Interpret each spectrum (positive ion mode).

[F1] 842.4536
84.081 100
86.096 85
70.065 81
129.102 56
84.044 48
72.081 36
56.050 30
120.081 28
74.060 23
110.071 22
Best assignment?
Small ions: 129.102 C6H13N2O+, 120.081 C8H10N+, 110.071 C5H8N3+, 86.096 C5H12N+, 84.081 C5H10N+, 84.044 C4H6NO+, 74.060 C3H8NO+, 72.081 C4H10N+, 70.065 C4H8N+, 56.050 C3H6N+. Formula: undetermined. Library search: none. Observed at 5.3 min.

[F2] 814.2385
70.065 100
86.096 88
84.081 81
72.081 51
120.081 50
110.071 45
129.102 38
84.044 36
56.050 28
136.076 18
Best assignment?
Small ions: 136.076 C8H10NO+, 129.102 C6H13N2O+, 120.081 C8H10N+, 110.071 C5H8N3+, 86.096 C5H12N+, 84.081 C5H10N+, 84.044 C4H6NO+, 72.081 C4H10N+, 70.065 C4H8N+, 56.050 C3H6N+. Formula: undetermined. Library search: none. Observed at 5.2 min.

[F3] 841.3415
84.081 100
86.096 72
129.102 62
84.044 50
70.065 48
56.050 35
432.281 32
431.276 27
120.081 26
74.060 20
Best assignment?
Small ions: 129.102 C6H13N2O+, 120.081 C8H10N+, 86.096 C5H12N+, 84.081 C5H10N+, 84.044 C4H6NO+, 74.060 C3H8NO+, 70.065 C4H8N+, 56.050 C3H6N+. Formula: undetermined. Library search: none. Observed at 6.2 min.

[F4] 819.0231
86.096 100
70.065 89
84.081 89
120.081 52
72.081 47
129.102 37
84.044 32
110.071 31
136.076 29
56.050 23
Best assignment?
Small ions: 136.076 C8H10NO+, 129.102 C6H13N2O+, 120.081 C8H10N+, 110.071 C5H8N3+, 86.096 C5H12N+, 84.081 C5H10N+, 84.044 C4H6NO+, 72.081 C4H10N+, 70.065 C4H8N+, 56.050 C3H6N+. Formula: undetermined. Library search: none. Observed at 5.2 min.

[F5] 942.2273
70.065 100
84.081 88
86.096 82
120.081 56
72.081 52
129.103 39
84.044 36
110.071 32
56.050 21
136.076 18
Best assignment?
Small ions: 136.076 C8H10NO+, 129.103 C6H13N2O+, 120.081 C8H10N+, 110.071 C5H8N3+, 86.096 C5H12N+, 84.081 C5H10N+, 84.044 C4H6NO+, 72.081 C4H10N+, 70.065 C4H8N+, 56.050 C3H6N+. Formula: undetermined. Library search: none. Observed at 5.4 min.

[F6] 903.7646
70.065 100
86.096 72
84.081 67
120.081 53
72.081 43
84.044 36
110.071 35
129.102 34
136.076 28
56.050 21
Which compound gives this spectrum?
Small ions: 136.076 C8H10NO+, 129.102 C6H13N2O+, 120.081 C8H10N+, 110.071 C5H8N3+, 86.096 C5H12N+, 84.081 C5H10N+, 84.044 C4H6NO+, 72.081 C4H10N+, 70.065 C4H8N+, 56.050 C3H6N+. Formula: undetermined. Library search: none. Observed at 5.2 min.

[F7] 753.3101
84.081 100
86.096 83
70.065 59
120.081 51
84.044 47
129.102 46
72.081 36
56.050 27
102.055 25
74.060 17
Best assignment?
Small ions: 129.102 C6H13N2O+, 120.081 C8H10N+, 102.055 C4H8NO2+, 86.096 C5H12N+, 84.081 C5H10N+, 84.044 C4H6NO+, 74.060 C3H8NO+, 72.081 C4H10N+, 70.065 C4H8N+, 56.050 C3H6N+. Formula: undetermined. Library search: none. Observed at 5.2 min.

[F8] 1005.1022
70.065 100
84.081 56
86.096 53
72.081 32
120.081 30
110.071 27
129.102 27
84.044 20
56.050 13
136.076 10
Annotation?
Small ions: 136.076 C8H10NO+, 129.102 C6H13N2O+, 120.081 C8H10N+, 110.071 C5H8N3+, 86.096 C5H12N+, 84.081 C5H10N+, 84.044 C4H6NO+, 72.081 C4H10N+, 70.065 C4H8N+, 56.050 C3H6N+. Formula: undetermined. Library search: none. Observed at 5.1 min.

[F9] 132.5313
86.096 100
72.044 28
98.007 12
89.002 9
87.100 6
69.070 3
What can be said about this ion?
Formula: undetermined. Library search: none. Observed at 5.9 min.

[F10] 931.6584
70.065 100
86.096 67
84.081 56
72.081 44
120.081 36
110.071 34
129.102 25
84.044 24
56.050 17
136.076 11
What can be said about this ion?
Small ions: 136.076 C8H10NO+, 129.102 C6H13N2O+, 120.081 C8H10N+, 110.071 C5H8N3+, 86.096 C5H12N+, 84.081 C5H10N+, 84.044 C4H6NO+, 72.081 C4H10N+, 70.065 C4H8N+, 56.050 C3H6N+. Formula: undetermined. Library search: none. Observed at 5.2 min.

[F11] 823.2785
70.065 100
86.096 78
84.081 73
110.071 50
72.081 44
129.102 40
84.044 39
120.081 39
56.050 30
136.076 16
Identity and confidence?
Small ions: 136.076 C8H10NO+, 129.102 C6H13N2O+, 120.081 C8H10N+, 110.071 C5H8N3+, 86.096 C5H12N+, 84.081 C5H10N+, 84.044 C4H6NO+, 72.081 C4H10N+, 70.065 C4H8N+, 56.050 C3H6N+. Formula: undetermined. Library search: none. Observed at 5.2 min.

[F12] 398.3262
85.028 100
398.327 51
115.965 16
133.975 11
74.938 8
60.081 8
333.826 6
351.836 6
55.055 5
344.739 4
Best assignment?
The ion is C23H44NO4+. Class: Fatty Acyls. A better scan would help confirm this. Estimated probability 0.96. Observed at 6.7 min.
Peak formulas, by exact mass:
398.327 C23H44NO4+ (precursor)
85.028 C4H5O2+
60.081 C3H10N+
55.055 C4H7+

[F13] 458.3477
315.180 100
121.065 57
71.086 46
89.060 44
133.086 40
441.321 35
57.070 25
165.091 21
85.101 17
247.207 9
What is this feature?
[M+NH4]+ of C25H44O6; a weak lead is CCCCCCC(C)(C)c1ccc(OCCOCCOCCOCCOCCO)cc1 or something close to it. Class: Benzene and substituted derivatives. Estimated probability 0.52. Observed at 8.0 min.
Peak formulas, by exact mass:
441.321 C25H45O6+ loss of NH3
315.180 C16H27O6+
247.207 C17H27O+
165.091 C10H13O2+
121.065 C8H9O+
85.101 C6H13+
71.086 C5H11+
57.070 C4H9+
Structure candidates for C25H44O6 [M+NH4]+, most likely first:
40% CCCCCCC(C)(C)c1ccc(OCCOCCOCCOCCOCCO)cc1
12% CCCCCCCCCc1ccc(OCCOCCOCCOCCOCCO)cc1
3% CCC(C)CCC(CC)c1ccc(OCCOCCOCCOCCOCCO)cc1
45% other

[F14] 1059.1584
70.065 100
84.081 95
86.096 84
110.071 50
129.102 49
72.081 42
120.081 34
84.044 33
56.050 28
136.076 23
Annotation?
Small ions: 129.102 C6H13N2O+, 120.081 C8H10N+, 110.071 C5H8N3+, 86.096 C5H12N+, 84.081 C5H10N+, 84.044 C4H6NO+, 72.081 C4H10N+, 70.065 C4H8N+, 56.050 C3H6N+. Formula: undetermined. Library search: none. Observed at 5.2 min.

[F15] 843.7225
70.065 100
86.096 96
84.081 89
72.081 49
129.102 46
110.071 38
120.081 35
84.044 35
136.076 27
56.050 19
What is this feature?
Small ions: 136.076 C8H10NO+, 129.102 C6H13N2O+, 120.081 C8H10N+, 110.071 C5H8N3+, 86.096 C5H12N+, 84.081 C5H10N+, 84.044 C4H6NO+, 72.081 C4H10N+, 70.065 C4H8N+, 56.050 C3H6N+. Formula: undetermined. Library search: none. Observed at 5.2 min.

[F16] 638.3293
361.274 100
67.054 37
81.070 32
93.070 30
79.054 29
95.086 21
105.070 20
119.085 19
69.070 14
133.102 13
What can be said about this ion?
Likely the lipid LPI 20:4 (C29H49O12P, [M+NH4]+). Estimated probability 0.89. Observed at 6.4 min.
Peak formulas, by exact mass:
361.274 C23H37O3+
133.102 C10H13+
119.085 C9H11+
105.070 C8H9+
95.086 C7H11+
93.070 C7H9+
81.070 C6H9+
79.054 C6H7+
69.070 C5H9+
67.054 C5H7+

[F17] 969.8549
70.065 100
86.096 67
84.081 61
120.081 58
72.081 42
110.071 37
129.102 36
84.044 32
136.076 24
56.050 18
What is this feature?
Small ions: 136.076 C8H10NO+, 129.102 C6H13N2O+, 120.081 C8H10N+, 110.071 C5H8N3+, 86.096 C5H12N+, 84.081 C5H10N+, 84.044 C4H6NO+, 72.081 C4H10N+, 70.065 C4H8N+, 56.050 C3H6N+. Formula: undetermined. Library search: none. Observed at 5.2 min.

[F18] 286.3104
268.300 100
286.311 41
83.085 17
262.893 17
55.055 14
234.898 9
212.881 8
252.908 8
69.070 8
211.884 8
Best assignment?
Likely the lipid SPB 18:0;O (C18H39NO, [M+H]+). Estimated probability 0.73. Observed at 6.9 min.
Peak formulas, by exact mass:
286.311 C18H40NO+ (precursor)
268.300 C18H38N+ loss of H2O
83.085 C6H11+
69.070 C5H9+
55.055 C4H7+

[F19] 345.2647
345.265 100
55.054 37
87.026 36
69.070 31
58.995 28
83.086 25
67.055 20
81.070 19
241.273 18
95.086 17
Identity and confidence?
C19H38NO2S+; most likely C19H37NO2S as [M+H]+. No structure assigned. The selected precursor is its M+1 isotope peak. Estimated probability 0.88. Observed at 8.7 min.

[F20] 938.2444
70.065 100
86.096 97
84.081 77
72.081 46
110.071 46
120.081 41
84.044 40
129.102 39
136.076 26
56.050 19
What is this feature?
Small ions: 136.076 C8H10NO+, 129.102 C6H13N2O+, 120.081 C8H10N+, 110.071 C5H8N3+, 86.096 C5H12N+, 84.081 C5H10N+, 84.044 C4H6NO+, 72.081 C4H10N+, 70.065 C4H8N+, 56.050 C3H6N+. Formula: undetermined. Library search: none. Observed at 5.1 min.

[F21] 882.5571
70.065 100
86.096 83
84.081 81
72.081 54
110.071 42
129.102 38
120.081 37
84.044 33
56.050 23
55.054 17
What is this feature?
Small ions: 129.102 C6H13N2O+, 120.081 C8H10N+, 110.071 C5H8N3+, 86.096 C5H12N+, 84.081 C5H10N+, 84.044 C4H6NO+, 72.081 C4H10N+, 70.065 C4H8N+, 56.050 C3H6N+, 55.054 C4H7+. Formula: undetermined. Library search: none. Observed at 5.3 min.

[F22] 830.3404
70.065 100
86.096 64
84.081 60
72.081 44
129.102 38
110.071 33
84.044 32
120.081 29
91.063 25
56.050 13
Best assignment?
Small ions: 129.102 C6H13N2O+, 120.081 C8H10N+, 110.071 C5H8N3+, 86.096 C5H12N+, 84.081 C5H10N+, 84.044 C4H6NO+, 72.081 C4H10N+, 70.065 C4H8N+, 56.050 C3H6N+. Formula: undetermined. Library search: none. Observed at 5.3 min.

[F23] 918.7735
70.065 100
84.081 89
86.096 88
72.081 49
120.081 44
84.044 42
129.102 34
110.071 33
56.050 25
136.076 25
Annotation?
Small ions: 129.102 C6H13N2O+, 120.081 C8H10N+, 110.071 C5H8N3+, 86.096 C5H12N+, 84.081 C5H10N+, 84.044 C4H6NO+, 72.081 C4H10N+, 70.065 C4H8N+, 56.050 C3H6N+. Formula: undetermined. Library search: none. Observed at 5.3 min.

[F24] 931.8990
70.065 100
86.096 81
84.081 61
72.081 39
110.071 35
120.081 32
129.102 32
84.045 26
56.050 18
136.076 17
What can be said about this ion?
Small ions: 136.076 C8H10NO+, 129.102 C6H13N2O+, 120.081 C8H10N+, 110.071 C5H8N3+, 86.096 C5H12N+, 84.081 C5H10N+, 84.045 C4H6NO+, 72.081 C4H10N+, 70.065 C4H8N+, 56.050 C3H6N+. Formula: undetermined. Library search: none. Observed at 5.3 min.

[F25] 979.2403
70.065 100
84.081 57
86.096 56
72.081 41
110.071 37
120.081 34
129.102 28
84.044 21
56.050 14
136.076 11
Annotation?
Small ions: 136.076 C8H10NO+, 129.102 C6H13N2O+, 120.081 C8H10N+, 110.071 C5H8N3+, 86.096 C5H12N+, 84.081 C5H10N+, 84.044 C4H6NO+, 72.081 C4H10N+, 70.065 C4H8N+, 56.050 C3H6N+. Formula: undetermined. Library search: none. Observed at 5.2 min.

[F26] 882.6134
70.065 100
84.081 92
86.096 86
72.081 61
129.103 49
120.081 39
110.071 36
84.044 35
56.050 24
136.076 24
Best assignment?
Small ions: 136.076 C8H10NO+, 129.103 C6H13N2O+, 120.081 C8H10N+, 110.071 C5H8N3+, 86.096 C5H12N+, 84.081 C5H10N+, 84.044 C4H6NO+, 72.081 C4H10N+, 70.065 C4H8N+, 56.050 C3H6N+. Formula: undetermined. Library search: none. Observed at 5.3 min.

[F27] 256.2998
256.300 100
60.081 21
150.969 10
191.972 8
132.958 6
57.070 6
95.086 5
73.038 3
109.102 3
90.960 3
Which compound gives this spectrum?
The ion is C17H38N+. Observed at 6.6 min.

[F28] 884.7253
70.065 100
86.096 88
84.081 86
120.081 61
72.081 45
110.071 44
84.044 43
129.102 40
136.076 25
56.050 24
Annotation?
Small ions: 136.076 C8H10NO+, 129.102 C6H13N2O+, 120.081 C8H10N+, 110.071 C5H8N3+, 86.096 C5H12N+, 84.081 C5H10N+, 84.044 C4H6NO+, 72.081 C4H10N+, 70.065 C4H8N+, 56.050 C3H6N+. Formula: undetermined. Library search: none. Observed at 5.2 min.

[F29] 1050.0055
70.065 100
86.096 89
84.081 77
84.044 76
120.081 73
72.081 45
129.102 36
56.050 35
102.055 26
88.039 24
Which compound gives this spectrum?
Small ions: 129.102 C6H13N2O+, 120.081 C8H10N+, 102.055 C4H8NO2+, 88.039 C3H6NO2+, 86.096 C5H12N+, 84.081 C5H10N+, 84.044 C4H6NO+, 72.081 C4H10N+, 70.065 C4H8N+, 56.050 C3H6N+. Formula: undetermined. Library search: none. Observed at 5.1 min.

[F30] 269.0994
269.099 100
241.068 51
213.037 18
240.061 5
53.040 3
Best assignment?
[M+H]+ of C17H16OS; best candidate, uncertain: 2,4-Diethyl-thioxanthen-9-one, CCc1cc(CC)c2sc3ccccc3c(=O)c2c1. Class: Benzothiophenes. Estimated probability 0.52. Observed at 8.3 min.
Peak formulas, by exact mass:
269.099 C17H17OS+ (precursor)
241.068 C15H13OS+ loss of C2H4
240.061 C15H12OS+•
213.037 C13H9OS+ loss of C4H8
Structure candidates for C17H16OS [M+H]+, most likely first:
52% 2,4-Diethyl-thioxanthen-9-one, CCc1cc(CC)c2sc3ccccc3c(=O)c2c1
11% 1,2-diethylthioxanthen-9-one, CCc1ccc2sc3ccccc3c(=O)c2c1CC
10% 2,7-diethylthioxanthen-9-one, CCc1ccc2sc3ccc(CC)cc3c(=O)c2c1
5% 1,4-diethylthioxanthen-9-one, CCc1ccc(CC)c2c(=O)c3ccccc3sc12
22% other

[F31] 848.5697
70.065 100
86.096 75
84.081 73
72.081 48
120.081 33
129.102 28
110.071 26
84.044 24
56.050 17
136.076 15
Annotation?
Small ions: 136.076 C8H10NO+, 129.102 C6H13N2O+, 120.081 C8H10N+, 110.071 C5H8N3+, 86.096 C5H12N+, 84.081 C5H10N+, 84.044 C4H6NO+, 72.081 C4H10N+, 70.065 C4H8N+, 56.050 C3H6N+. Formula: undetermined. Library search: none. Observed at 5.3 min.

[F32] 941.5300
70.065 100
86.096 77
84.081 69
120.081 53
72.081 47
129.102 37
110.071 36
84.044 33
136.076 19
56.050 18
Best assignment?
Small ions: 136.076 C8H10NO+, 129.102 C6H13N2O+, 120.081 C8H10N+, 110.071 C5H8N3+, 86.096 C5H12N+, 84.081 C5H10N+, 84.044 C4H6NO+, 72.081 C4H10N+, 70.065 C4H8N+, 56.050 C3H6N+. Formula: undetermined. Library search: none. Observed at 5.2 min.

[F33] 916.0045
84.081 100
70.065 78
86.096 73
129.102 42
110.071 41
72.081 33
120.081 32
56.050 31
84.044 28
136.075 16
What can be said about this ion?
Small ions: 136.075 C8H10NO+, 129.102 C6H13N2O+, 120.081 C8H10N+, 110.071 C5H8N3+, 86.096 C5H12N+, 84.081 C5H10N+, 84.044 C4H6NO+, 72.081 C4H10N+, 70.065 C4H8N+, 56.050 C3H6N+. Formula: undetermined. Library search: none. Observed at 5.4 min.

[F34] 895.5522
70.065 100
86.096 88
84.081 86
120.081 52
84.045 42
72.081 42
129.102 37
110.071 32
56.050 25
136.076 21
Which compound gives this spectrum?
Small ions: 136.076 C8H10NO+, 129.102 C6H13N2O+, 120.081 C8H10N+, 110.071 C5H8N3+, 86.096 C5H12N+, 84.081 C5H10N+, 84.045 C4H6NO+, 72.081 C4H10N+, 70.065 C4H8N+, 56.050 C3H6N+. Formula: undetermined. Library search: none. Observed at 5.2 min.

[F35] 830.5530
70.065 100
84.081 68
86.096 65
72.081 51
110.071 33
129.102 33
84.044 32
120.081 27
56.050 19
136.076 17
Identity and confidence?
Small ions: 136.076 C8H10NO+, 129.102 C6H13N2O+, 120.081 C8H10N+, 110.071 C5H8N3+, 86.096 C5H12N+, 84.081 C5H10N+, 84.044 C4H6NO+, 72.081 C4H10N+, 70.065 C4H8N+, 56.050 C3H6N+. Formula: undetermined. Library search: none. Observed at 5.3 min.

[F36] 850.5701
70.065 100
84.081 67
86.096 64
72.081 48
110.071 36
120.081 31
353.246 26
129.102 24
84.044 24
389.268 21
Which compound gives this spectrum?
Small ions: 129.102 C6H13N2O+, 120.081 C8H10N+, 110.071 C5H8N3+, 86.096 C5H12N+, 84.081 C5H10N+, 84.044 C4H6NO+, 72.081 C4H10N+, 70.065 C4H8N+. Formula: undetermined. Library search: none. Observed at 5.2 min.

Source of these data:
Source: Mus musculus
Mass spectrometer: Q Exactive
Preparation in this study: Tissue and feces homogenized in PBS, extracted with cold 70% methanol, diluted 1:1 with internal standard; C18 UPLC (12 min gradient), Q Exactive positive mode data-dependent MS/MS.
Extract: 70% methanol
Material: ileum
Data set: BAAT knockout mouse metabolome
